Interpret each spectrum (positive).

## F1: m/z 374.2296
148.061 9 <C5H10NO4+> / 199.181 100 <C11H23N2O+> / 200.184 7 / 227.176 23 <C12H23N2O2+> / 261.145 16 <C11H21N2O5+>
Assignment: [M+H]+ of C17H31N3O6; a weak lead is Leu-Ile-Glu, CCC(C)C(NC(=O)C(N)CC(C)C)C(=O)NC(CCC(=O)O)C(=O)O or something close to it. Observed at 1.1 min.
Structure candidates for C17H31N3O6 [M+H]+, most likely first: Leu-Leu-Glu, CC(C)CC(N)C(=O)NC(CC(C)C)C(=O)NC(CCC(=O)O)C(=O)O (15%) | Ile-Ile-Glu, CCC(C)C(N)C(=O)NC(C(=O)NC(CCC(=O)O)C(=O)O)C(C)CC (6%) | Ile-Leu-Glu, CCC(C)C(N)C(=O)NC(CC(C)C)C(=O)NC(CCC(=O)O)C(=O)O (4%) | Leu-Ile-Glu, CCC(C)C(NC(=O)C(N)CC(C)C)C(=O)NC(CCC(=O)O)C(=O)O (3%) | other (72%)

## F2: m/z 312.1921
116.071 26 <C5H10NO2+> / 169.134 100 <C9H17N2O+> / 170.137 5 / 197.129 60 <C10H17N2O2+> / 213.124 6 <C10H17N2O3+ (C5H9NO lost)> / 215.139 4 <C10H19N2O3+ (C5H7NO lost)>
Assignment: [M+H]+ of C15H25N3O4; a weak lead is Pro-Val-Pro, CC(C)C(NC(=O)C1CCCN1)C(=O)N1CCCC1C(=O)O or something close to it. Observed at 1.1 min.
Structure candidates for C15H25N3O4 [M+H]+, most likely first: Pro-Val-Pro, CC(C)C(NC(=O)C1CCCN1)C(=O)N1CCCC1C(=O)O (45%) | Val-pro-pro, CC(C)C(N)C(=O)N1CCCC1C(=O)N1CCCC1C(=O)O (11%) | other (44%)

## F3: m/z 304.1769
111.117 3 <C8H15+> / 146.081 3 / 156.077 2 <C6H10N3O2+> / 158.118 2 <C8H16NO2+> / 187.144 3 <C9H19N2O2+> / 217.134 4 <C13H17N2O+ (C2H5N3O lost)> / 244.145 7 <C14H18N3O+ (CH4N2O lost)> / 245.129 52 <C14H17N2O2+ (CH5N3 lost)> / 246.132 3 / 287.150 17 <C15H19N4O2+ (NH3 lost)> / 304.177 100 <precursor>
Assignment: [M+H]+ of C15H21N5O2; a weak lead is N=C(N)NCCCC1NC(=O)C(Cc2ccccc2)NC1=O or something close to it. Observed at 1.2 min.
Structure candidates for C15H21N5O2 [M+H]+, most likely first: N=C(N)NCCCC1NC(=O)C(Cc2ccccc2)NC1=O (65%) | other (35%)

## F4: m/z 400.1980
110.071 39 <C5H8N3+> / 155.082 8 <C7H11N2O2+> / 171.113 9 <C8H15N2O2+> / 199.108 9 <C9H15N2O3+> / 203.139 6 <C9H19N2O3+> / 211.144 7 <C11H19N2O2+> / 235.119 67 <C11H15N4O2+> / 247.111 17 / 263.139 78 <C14H19N2O3+> / 264.143 8 / 300.192 7 / 304.133 6 / 312.192 7 / 364.177 100 <C20H22N5O2+ (2 H2O lost)> / 365.181 15 / 382.188 38 <C20H24N5O3+ (H2O lost)> / 383.191 6 / 400.198 5 <precursor>
Assignment: [M+H]+ of C20H25N5O4; a weak lead is NC(Cc1cnc[nH]1)C(=O)N1CCCC1C(=O)NC(Cc1ccccc1)C(=O)O or something close to it. Observed at 1.2 min.
Structure candidates for C20H25N5O4 [M+H]+, most likely first: NC(Cc1cnc[nH]1)C(=O)N1CCCC1C(=O)NC(Cc1ccccc1)C(=O)O (61%) | other (39%)

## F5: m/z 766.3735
127.087 23 <C6H11N2O+> / 155.082 14 <C7H11N2O2+> / 244.130 12 <C10H18N3O4+> / 250.119 10 <C12H16N3O3+> / 268.129 7 <C12H18N3O4+> / 325.151 9 / 351.169 7 <C17H19N8O+> / 382.174 6 / 408.189 8 / 424.220 11 / 442.230 37 / 505.241 18 / 523.250 9 / 562.263 9 / 580.273 37 <C25H38N7O9+> / 612.300 53 / 709.352 16 <C31H49N8O11+ (C2H3NO lost)> / 766.374 100 <precursor>
Assignment: Tentative composition C33H52N9O12+. Observed at 1.3 min.

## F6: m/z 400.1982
110.071 40 <C5H8N3+> / 155.082 9 <C7H11N2O2+> / 171.113 10 <C8H15N2O2+> / 199.108 11 <C9H15N2O3+> / 203.139 6 <C9H19N2O3+> / 211.144 7 <C11H19N2O2+> / 229.156 5 <C11H21N2O3+> / 235.119 68 <C11H15N4O2+> / 236.123 6 / 247.112 13 / 263.139 86 <C14H19N2O3+> / 264.143 6 / 300.193 8 / 312.193 5 / 364.177 100 <C20H22N5O2+ (2 H2O lost)> / 365.181 14 / 382.188 44 <C20H24N5O3+ (H2O lost)> / 400.198 5 <precursor>
Assignment: [M+H]+ of C20H25N5O4; a weak lead is NC(Cc1cnc[nH]1)C(=O)N1CCCC1C(=O)NC(Cc1ccccc1)C(=O)O or something close to it. Class: Polypeptides. Observed at 1.3 min.
Structure candidates for C20H25N5O4 [M+H]+, most likely first: NC(Cc1cnc[nH]1)C(=O)N1CCCC1C(=O)NC(Cc1ccccc1)C(=O)O (61%) | other (39%)

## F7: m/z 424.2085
120.081 7 <C8H10N+> / 136.076 73 <C8H10NO+> / 137.079 4 / 148.061 10 <C5H10NO4+> / 213.124 9 <C10H17N2O3+> / 249.160 100 <C14H21N2O2+> / 250.164 11 / 261.145 13 <C11H21N2O5+> / 277.155 16 <C15H21N2O3+> / 389.171 5 <C20H25N2O6+ (H2O + NH3 lost)>
Assignment: [M+H]+ of C20H29N3O7; a weak lead is Leu-Tyr-Glu, CC(C)CC(N)C(=O)NC(Cc1ccc(O)cc1)C(=O)NC(CCC(=O)O)C(=O)O or something close to it. Observed at 1.3 min.
Structure candidates for C20H29N3O7 [M+H]+, most likely first: Tyr-Leu-Glu, CC(C)CC(NC(=O)C(N)Cc1ccc(O)cc1)C(=O)NC(CCC(=O)O)C(=O)O (10%) | Leu-Tyr-Glu, CC(C)CC(N)C(=O)NC(Cc1ccc(O)cc1)C(=O)NC(CCC(=O)O)C(=O)O (4%) | other (86%)

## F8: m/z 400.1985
110.071 36 <C5H8N3+> / 116.071 6 <C5H10NO2+> / 129.102 6 / 171.113 8 <C8H15N2O2+> / 183.150 4 <C10H19N2O+> / 199.108 5 <C9H15N2O3+> / 211.145 5 <C11H19N2O2+> / 235.119 69 <C11H15N4O2+> / 263.140 76 <C14H19N2O3+> / 264.144 7 / 300.192 6 / 364.177 100 <C20H22N5O2+ (2 H2O lost)> / 365.181 11 / 382.188 39 <C20H24N5O3+ (H2O lost)> / 383.191 6 / 400.198 5 <precursor>
Assignment: [M+H]+ of C20H25N5O4; a weak lead is NC(Cc1cnc[nH]1)C(=O)N1CCCC1C(=O)NC(Cc1ccccc1)C(=O)O or something close to it. Class: Polypeptides. Observed at 1.4 min.
Structure candidates for C20H25N5O4 [M+H]+, most likely first: NC(Cc1cnc[nH]1)C(=O)N1CCCC1C(=O)NC(Cc1ccccc1)C(=O)O (61%) | other (39%)

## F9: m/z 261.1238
107.049 9 <C7H7O+> / 132.102 9 / 136.076 37 <C8H10NO+> / 137.079 2 / 147.044 4 <C9H7O2+> / 154.074 2 / 155.082 10 <C7H11N2O2+> / 197.129 39 / 198.132 2 / 203.082 6 <C11H11N2O2+ (C3H6O lost)> / 233.129 14 <C13H17N2O2+ (CO lost)> / 243.134 9 / 245.092 16 <C13H13N2O3+ (CH4 lost)> / 261.124 100 <precursor>
Assignment: The ion is C14H17N2O3+. Observed at 1.4 min.

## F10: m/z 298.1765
167.155 100 <C10H19N2+> / 168.158 6 / 195.149 91 <C11H19N2O+> / 196.153 6 / 201.124 35 <C9H17N2O3+ (C5H7NO lost)> / 223.145 72 <C12H19N2O2+ (C2H5NO2 lost)> / 224.148 6 / 298.177 78 <precursor>
Assignment: Tentative composition C14H24N3O4+. Observed at 1.4 min.

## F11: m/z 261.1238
107.049 9 <C7H7O+> / 120.066 2 <C4H10NO3+> / 129.102 2 / 132.102 5 / 136.076 37 <C8H10NO+> / 147.044 4 <C9H7O2+> / 154.074 2 / 155.082 9 <C7H11N2O2+> / 188.107 2 <C12H14NO+ (C2H3NO2 lost)> / 197.129 24 / 203.082 2 <C11H11N2O2+ (C3H6O lost)> / 233.129 13 <C13H17N2O2+ (CO lost)> / 243.134 7 / 245.093 5 <C13H13N2O3+ (CH4 lost)> / 261.124 100 <precursor>
Assignment: [M+H]+ of C14H16N2O3; a weak lead is cyclo(tyrosyl-prolyl), O=C1NC(Cc2ccc(O)cc2)C(=O)N2CCCC12 or something close to it. Observed at 1.5 min.
Structure candidates for C14H16N2O3 [M+H]+, most likely first: cyclo(tyrosyl-prolyl), O=C1NC(Cc2ccc(O)cc2)C(=O)N2CCCC12 (50%) | other (50%)

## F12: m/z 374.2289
120.081 4 <C8H10N+> / 129.102 9 / 134.045 8 <C4H8NO4+> / 148.061 11 <C5H10NO4+> / 173.129 8 <C8H17N2O2+> / 175.108 5 <C7H15N2O3+> / 197.129 7 <C10H17N2O2+> / 199.181 100 <C11H23N2O+> / 200.184 6 / 201.124 5 <C9H17N2O3+> / 202.087 4 <C12H12NO2+> / 227.176 21 <C12H23N2O2+> / 261.145 22 <C11H21N2O5+>
Assignment: [M+H]+ of C17H31N3O6; a weak lead is Leu-Ile-Glu, CCC(C)C(NC(=O)C(N)CC(C)C)C(=O)NC(CCC(=O)O)C(=O)O or something close to it. Observed at 1.5 min.
Structure candidates for C17H31N3O6 [M+H]+, most likely first: Leu-Leu-Glu, CC(C)CC(N)C(=O)NC(CC(C)C)C(=O)NC(CCC(=O)O)C(=O)O (15%) | Ile-Ile-Glu, CCC(C)C(N)C(=O)NC(C(=O)NC(CCC(=O)O)C(=O)O)C(C)CC (6%) | Ile-Leu-Glu, CCC(C)C(N)C(=O)NC(CC(C)C)C(=O)NC(CCC(=O)O)C(=O)O (4%) | Leu-Ile-Glu, CCC(C)C(NC(=O)C(N)CC(C)C)C(=O)NC(CCC(=O)O)C(=O)O (3%) | other (72%)

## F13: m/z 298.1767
110.071 6 <C5H8N3+> / 167.155 100 <C10H19N2+> / 168.158 7 / 195.149 91 <C11H19N2O+> / 196.153 6 / 201.124 34 <C9H17N2O3+ (C5H7NO lost)> / 223.145 74 <C12H19N2O2+ (C2H5NO2 lost)> / 224.148 5 / 298.177 79 <precursor>
Assignment: Tentative composition C14H24N3O4+. Observed at 1.5 min.

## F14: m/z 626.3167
171.077 17 <C7H11N2O3+> / 189.087 10 <C7H13N2O4+> / 268.130 11 <C12H18N3O4+> / 286.140 100 / 287.144 8 / 343.162 5 <C14H23N4O6+> / 410.241 4 <C19H32N5O5+> / 456.210 55 <C19H30N5O8+> / 457.213 8
Assignment: Tentative composition C27H44N7O10+. Observed at 1.5 min.

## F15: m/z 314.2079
169.134 100 <C9H17N2O+> / 170.137 5 / 197.129 51 <C10H17N2O2+> / 217.155 11 <C10H21N2O3+ (C5H7NO lost)> / 314.207 5 <precursor>
Assignment: [M+H]+ of C15H27N3O4; probably Pro-Val-Val, CC(C)C(NC(=O)C(NC(=O)C1CCCN1)C(C)C)C(=O)O or a near isomer. Observed at 1.5 min.
Structure candidates for C15H27N3O4 [M+H]+, most likely first: Pro-Val-Val, CC(C)C(NC(=O)C(NC(=O)C1CCCN1)C(C)C)C(=O)O (79%) | other (21%)

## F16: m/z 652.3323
116.071 9 <C5H10NO2+> / 169.134 8 <C9H17N2O+> / 171.077 8 <C7H11N2O3+> / 197.129 12 <C10H17N2O2+> / 213.124 100 <C10H17N2O3+> / 214.127 7 / 227.103 10 <C10H15N2O4+> / 293.114 9 / 310.140 6 <C14H20N3O5+> / 326.208 13 / 327.167 13 <C14H23N4O5+> / 341.146 26 <C14H21N4O6+> / 395.192 7 / 412.220 8 <C18H30N5O6+> / 423.188 19 <C19H27N4O7+> / 440.215 48 <C19H30N5O7+> / 553.262 12 <C24H37N6O9+ (C5H9NO lost)> / 652.331 24 <precursor>
Assignment: Likely formula C29H45N7O10 ([M+H]+, ion C29H46N7O10+). Observed at 1.6 min.

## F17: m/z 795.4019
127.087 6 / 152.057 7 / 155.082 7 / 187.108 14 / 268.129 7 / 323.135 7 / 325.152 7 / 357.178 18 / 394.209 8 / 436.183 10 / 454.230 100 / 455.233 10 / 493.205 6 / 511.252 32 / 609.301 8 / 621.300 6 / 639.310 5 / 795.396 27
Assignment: By mass alone: 155.082 C7H11N2O2+, 127.087 C6H11N2O+. No confident formula. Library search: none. Observed at 1.6 min.

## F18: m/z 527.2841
127.087 100 <C6H11N2O+> / 155.082 70 <C7H11N2O2+> / 171.077 22 <C7H11N2O3+> / 187.108 30 <C8H15N2O3+> / 197.129 16 <C10H17N2O2+> / 217.119 14 <C9H17N2O4+> / 229.155 17 <C11H21N2O3+> / 268.130 22 <C12H18N3O4+> / 284.161 13 <C13H22N3O4+> / 325.151 30 <C14H21N4O5+> / 357.178 25 <C15H25N4O6+> / 373.209 31 <C16H29N4O6+> / 410.241 46 <C19H32N5O5+> / 427.256 23 <C20H35N4O6+> / 438.236 73 <C20H32N5O6+ (C3H7NO2 lost)> / 439.239 14 / 470.263 14 / 527.286 33 <precursor>
Assignment: Tentative composition C23H39N6O8+. A better scan would help confirm this. Observed at 1.6 min.

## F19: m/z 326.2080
116.071 11 <C5H10NO2+> / 126.055 7 <C6H8NO2+> / 183.149 64 <C10H19N2O+> / 195.113 6 <C10H15N2O2+> / 211.144 27 <C11H19N2O2+> / 229.155 100 <C11H21N2O3+ (C5H7NO lost)> / 230.158 7 / 326.208 55 <precursor>
Assignment: [M+H]+ of C16H27N3O4; a weak lead is Pro-Pro-Ile, CCC(C)C(NC(=O)C1CCCN1C(=O)C1CCCN1)C(=O)O or something close to it. Observed at 1.6 min.
Structure candidates for C16H27N3O4 [M+H]+, most likely first: Pro-Ile-Pro, CCC(C)C(NC(=O)C1CCCN1)C(=O)N1CCCC1C(=O)O (20%) | Pro-Pro-Ile, CCC(C)C(NC(=O)C1CCCN1C(=O)C1CCCN1)C(=O)O (11%) | Pro-Leu-Pro, CC(C)CC(NC(=O)C1CCCN1)C(=O)N1CCCC1C(=O)O (8%) | Pro-Pro-Leu, CC(C)CC(NC(=O)C1CCCN1C(=O)C1CCCN1)C(=O)O (5%) | other (56%)

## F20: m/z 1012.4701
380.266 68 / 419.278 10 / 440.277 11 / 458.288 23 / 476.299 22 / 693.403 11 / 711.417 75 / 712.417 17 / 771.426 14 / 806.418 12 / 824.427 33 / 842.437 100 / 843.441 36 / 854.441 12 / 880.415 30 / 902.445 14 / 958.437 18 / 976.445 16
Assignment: Neutral losses: 3 H2O to 958.437. No confident formula. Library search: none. Observed at 1.6 min.

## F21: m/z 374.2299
116.071 5 <C5H10NO2+> / 120.081 6 <C8H10N+> / 127.087 5 <C6H11N2O+> / 129.102 24 / 130.050 6 <C5H8NO3+> / 134.045 9 <C4H8NO4+> / 143.118 6 <C7H15N2O+> / 148.061 24 <C5H10NO4+> / 171.113 6 <C8H15N2O2+> / 173.129 5 <C8H17N2O2+> / 189.124 10 <C8H17N2O3+> / 197.129 7 <C10H17N2O2+> / 199.181 100 <C11H23N2O+> / 200.185 5 / 201.124 7 <C9H17N2O3+> / 203.139 8 <C9H19N2O3+> / 227.176 25 <C12H23N2O2+> / 261.145 22 <C11H21N2O5+>
Assignment: [M+H]+ of C17H31N3O6; a weak lead is Leu-Ile-Glu, CCC(C)C(NC(=O)C(N)CC(C)C)C(=O)NC(CCC(=O)O)C(=O)O or something close to it. Observed at 1.7 min.
Structure candidates for C17H31N3O6 [M+H]+, most likely first: Leu-Leu-Glu, CC(C)CC(N)C(=O)NC(CC(C)C)C(=O)NC(CCC(=O)O)C(=O)O (15%) | Ile-Ile-Glu, CCC(C)C(N)C(=O)NC(C(=O)NC(CCC(=O)O)C(=O)O)C(C)CC (6%) | Ile-Leu-Glu, CCC(C)C(N)C(=O)NC(CC(C)C)C(=O)NC(CCC(=O)O)C(=O)O (4%) | Leu-Ile-Glu, CCC(C)C(NC(=O)C(N)CC(C)C)C(=O)NC(CCC(=O)O)C(=O)O (3%) | other (72%)

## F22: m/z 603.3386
129.102 85 / 148.061 12 <C5H10NO4+> / 183.150 12 <C10H19N2O+> / 199.108 12 <C9H15N2O3+> / 199.181 20 <C11H23N2O+> / 217.082 12 <C8H13N2O5+> / 228.171 12 <C11H22N3O2+> / 245.077 49 <C9H13N2O6+> / 263.088 10 / 302.171 21 <C13H24N3O5+> / 343.198 39 <C15H27N4O5+> / 344.146 11 <C14H22N3O7+> / 376.174 16 <C17H28O9+•> / 378.115 11 <C13H20N3O10+> / 472.241 11 <C20H34N5O8+> / 475.241 15 <C20H35N4O9+> / 490.252 15 <C20H36N5O9+> / 603.336 100 <precursor>
Assignment: Likely formula C26H46N6O10 ([M+H]+, ion C26H47N6O10+). Observed at 1.7 min.

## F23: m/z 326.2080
116.071 9 <C5H10NO2+> / 126.055 7 <C6H8NO2+> / 183.149 58 <C10H19N2O+> / 195.113 6 <C10H15N2O2+> / 211.144 24 <C11H19N2O2+> / 229.155 100 <C11H21N2O3+ (C5H7NO lost)> / 230.159 6 / 326.208 53 <precursor>
Assignment: [M+H]+ of C16H27N3O4; a weak lead is Pro-Pro-Ile, CCC(C)C(NC(=O)C1CCCN1C(=O)C1CCCN1)C(=O)O or something close to it. Observed at 1.7 min.
Structure candidates for C16H27N3O4 [M+H]+, most likely first: Pro-Ile-Pro, CCC(C)C(NC(=O)C1CCCN1)C(=O)N1CCCC1C(=O)O (20%) | Pro-Pro-Ile, CCC(C)C(NC(=O)C1CCCN1C(=O)C1CCCN1)C(=O)O (11%) | Pro-Leu-Pro, CC(C)CC(NC(=O)C1CCCN1)C(=O)N1CCCC1C(=O)O (8%) | Pro-Pro-Leu, CC(C)CC(NC(=O)C1CCCN1C(=O)C1CCCN1)C(=O)O (5%) | other (56%)

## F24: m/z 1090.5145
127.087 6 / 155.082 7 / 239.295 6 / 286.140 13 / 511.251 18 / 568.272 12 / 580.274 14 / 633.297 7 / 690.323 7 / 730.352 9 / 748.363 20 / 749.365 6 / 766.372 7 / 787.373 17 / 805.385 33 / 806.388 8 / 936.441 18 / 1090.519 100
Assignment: By mass alone: 155.082 C7H11N2O2+, 127.087 C6H11N2O+. No confident formula. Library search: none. Observed at 1.7 min.

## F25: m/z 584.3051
129.102 4 / 169.097 8 <C8H13N2O2+> / 171.077 9 <C7H11N2O3+> / 244.130 55 <C10H18N3O4+> / 268.129 7 <C12H18N3O4+> / 301.151 6 <C12H21N4O5+> / 311.172 9 <C14H23N4O4+> / 339.167 25 <C15H23N4O5+> / 414.199 100 <C17H28N5O7+> / 415.202 15
Assignment: Tentative composition C25H42N7O9+. Observed at 1.7 min.

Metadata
Source: Pseudomonas sp. OV546
Mass spectrometer: Q Exactive
Material: culture supernatant
Method: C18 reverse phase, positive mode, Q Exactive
Medium: R2A
Extract: methanol-water (1:1)
Strain: Pseudomonas sp. OV546
Dataset: Populus trees 153 microbial isolates
Repository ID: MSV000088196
